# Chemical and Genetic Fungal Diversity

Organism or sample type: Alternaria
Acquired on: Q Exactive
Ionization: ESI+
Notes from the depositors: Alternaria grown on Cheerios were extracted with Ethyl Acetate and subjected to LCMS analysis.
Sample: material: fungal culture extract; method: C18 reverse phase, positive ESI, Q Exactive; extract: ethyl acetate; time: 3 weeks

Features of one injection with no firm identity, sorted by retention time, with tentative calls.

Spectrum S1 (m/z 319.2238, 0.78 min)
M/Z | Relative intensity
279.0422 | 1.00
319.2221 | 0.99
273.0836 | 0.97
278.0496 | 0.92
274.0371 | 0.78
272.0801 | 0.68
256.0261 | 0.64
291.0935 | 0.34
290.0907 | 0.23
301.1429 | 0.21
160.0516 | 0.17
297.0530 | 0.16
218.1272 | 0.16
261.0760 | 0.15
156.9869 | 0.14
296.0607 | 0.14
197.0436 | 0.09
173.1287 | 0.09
The ion is C18H32NaO3+. Another ion of the same compound would help confirm this. Some main peaks are unassigned, so the spectrum may be mixed.

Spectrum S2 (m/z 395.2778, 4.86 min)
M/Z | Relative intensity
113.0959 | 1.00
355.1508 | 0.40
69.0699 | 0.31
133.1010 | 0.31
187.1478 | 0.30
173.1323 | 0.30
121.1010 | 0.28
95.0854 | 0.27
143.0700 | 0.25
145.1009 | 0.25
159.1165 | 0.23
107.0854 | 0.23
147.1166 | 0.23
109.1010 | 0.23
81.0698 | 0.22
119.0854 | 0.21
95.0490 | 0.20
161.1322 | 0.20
Best ion formula, uncertain: C23H39O5+. Confidence 0.63.
Annotated peaks: 69.0699 C5H9+; 81.0698 C6H9+; 95.0490 C6H7O+; 95.0854 C7H11+; 107.0854 C8H11+; 109.1010 C8H13+; 113.0959 C7H13O+; 119.0854 C9H11+; 121.1010 C9H13+; 133.1010 C10H13+; 143.0700 C7H11O3+; 145.1009 C11H13+; 147.1166 C11H15+; 159.1165 C12H15+; 161.1322 C12H17+; 173.1323 C13H17+; 187.1478 C14H19+

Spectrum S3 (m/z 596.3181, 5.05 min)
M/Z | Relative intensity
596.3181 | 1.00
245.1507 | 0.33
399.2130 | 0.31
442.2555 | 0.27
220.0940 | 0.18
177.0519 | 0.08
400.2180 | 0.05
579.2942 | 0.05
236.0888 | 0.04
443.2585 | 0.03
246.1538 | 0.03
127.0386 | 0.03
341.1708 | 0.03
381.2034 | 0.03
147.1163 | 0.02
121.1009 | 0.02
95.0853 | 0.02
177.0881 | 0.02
Fragments with one fitting formula: 147.1163 C11H15+, 127.0386 C6H7O3+, 121.1009 C9H13+, 95.0853 C7H11+.

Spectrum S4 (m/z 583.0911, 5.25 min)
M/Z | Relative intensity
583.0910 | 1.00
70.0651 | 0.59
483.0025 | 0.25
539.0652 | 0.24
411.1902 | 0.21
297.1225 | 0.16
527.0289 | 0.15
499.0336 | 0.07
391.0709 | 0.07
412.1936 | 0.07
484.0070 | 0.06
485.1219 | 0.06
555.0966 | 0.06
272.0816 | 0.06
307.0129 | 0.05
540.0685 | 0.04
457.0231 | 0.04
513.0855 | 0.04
Losses from the precursor: CO to 555.0966, C4H8 to 527.0289. Fragments with one fitting formula: 70.0651 C4H8N+. Possible markers: 70.0651 (proline immonium).

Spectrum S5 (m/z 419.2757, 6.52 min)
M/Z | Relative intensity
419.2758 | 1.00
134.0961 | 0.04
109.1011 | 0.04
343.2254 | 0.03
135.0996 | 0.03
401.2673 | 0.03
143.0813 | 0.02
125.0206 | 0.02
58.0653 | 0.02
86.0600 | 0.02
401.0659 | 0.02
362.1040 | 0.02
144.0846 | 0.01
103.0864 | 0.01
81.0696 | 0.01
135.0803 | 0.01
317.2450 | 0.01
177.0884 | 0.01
The ion is C23H40NaO5+. Another ion of the same compound would help confirm this.

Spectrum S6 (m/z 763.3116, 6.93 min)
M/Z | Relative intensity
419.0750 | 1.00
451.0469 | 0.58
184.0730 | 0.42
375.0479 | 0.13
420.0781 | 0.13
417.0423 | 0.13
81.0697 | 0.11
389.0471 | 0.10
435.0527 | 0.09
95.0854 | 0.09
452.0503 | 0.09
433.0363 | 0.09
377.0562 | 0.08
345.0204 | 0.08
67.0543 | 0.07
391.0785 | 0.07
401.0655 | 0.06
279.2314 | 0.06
Fragments with one fitting formula: 95.0854 C7H11+, 81.0697 C6H9+, 67.0543 C5H7+.

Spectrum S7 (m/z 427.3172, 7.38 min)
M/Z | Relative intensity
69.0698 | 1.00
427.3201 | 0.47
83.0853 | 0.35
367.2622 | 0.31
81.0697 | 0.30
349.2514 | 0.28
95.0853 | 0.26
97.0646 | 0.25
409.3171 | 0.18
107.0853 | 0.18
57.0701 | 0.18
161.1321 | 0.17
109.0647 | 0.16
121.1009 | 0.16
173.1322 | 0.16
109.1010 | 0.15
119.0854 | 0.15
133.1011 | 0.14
Fragments with one fitting formula: 173.1322 C13H17+, 161.1321 C12H17+, 133.1011 C10H13+, 121.1009 C9H13+, 119.0854 C9H11+, 109.1010 C8H13+, 109.0647 C7H9O+, 107.0853 C8H11+, 97.0646 C6H9O+, 95.0853 C7H11+, 83.0853 C6H11+, 81.0697 C6H9+, 69.0698 C5H9+, 57.0701 C4H9+.

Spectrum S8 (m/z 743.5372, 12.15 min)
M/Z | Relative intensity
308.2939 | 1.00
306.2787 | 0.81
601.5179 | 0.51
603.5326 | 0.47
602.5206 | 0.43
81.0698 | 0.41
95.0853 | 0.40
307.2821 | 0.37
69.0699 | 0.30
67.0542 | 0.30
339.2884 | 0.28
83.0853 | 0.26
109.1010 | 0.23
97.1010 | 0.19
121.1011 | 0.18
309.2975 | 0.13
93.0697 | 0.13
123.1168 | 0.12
Probably PE 36:3, C41H76NO8P, as [M+H]+. The selected precursor is its M+1 isotope peak. Confidence 0.87.
